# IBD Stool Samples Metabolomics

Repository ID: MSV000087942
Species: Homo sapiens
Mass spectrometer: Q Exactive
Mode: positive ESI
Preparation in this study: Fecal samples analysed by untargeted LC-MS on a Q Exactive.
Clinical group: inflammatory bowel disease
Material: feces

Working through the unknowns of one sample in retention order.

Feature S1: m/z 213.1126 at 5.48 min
73.0651 [98][C4H9O+ (C7H8O3 lost)] 81.0701 [28][C6H9+ (C5H8O4 lost)] 88.0758 [80] 95.0856 [25][C7H11+ (C4H6O4 lost)] 97.0649 [23][C6H9O+ (C5H8O3 lost)] 100.1122 [42] 109.0286 [26][C6H5O2+ (C5H12O2 lost)] 139.0394 [44][C7H7O3+ (C4H10O lost)] 141.0550 [96][C7H9O3+ (C4H8O lost)] 213.1129 [100][precursor]
Best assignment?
Likely formula C11H16O4 ([M+H]+, ion C11H17O4+).

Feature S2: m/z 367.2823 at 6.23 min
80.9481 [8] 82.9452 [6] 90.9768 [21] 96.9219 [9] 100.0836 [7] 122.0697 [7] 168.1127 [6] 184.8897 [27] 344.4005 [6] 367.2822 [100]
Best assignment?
Composition C20H40NaO4+; not identified further. Another ion of the same compound would help confirm this.

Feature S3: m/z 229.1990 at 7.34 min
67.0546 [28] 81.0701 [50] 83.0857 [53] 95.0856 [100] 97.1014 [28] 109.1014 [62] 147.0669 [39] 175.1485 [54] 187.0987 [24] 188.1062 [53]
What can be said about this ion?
Low-mass fragments fit 97.1014 C7H13+, 83.0857 C6H11+. No formula scored well. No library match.
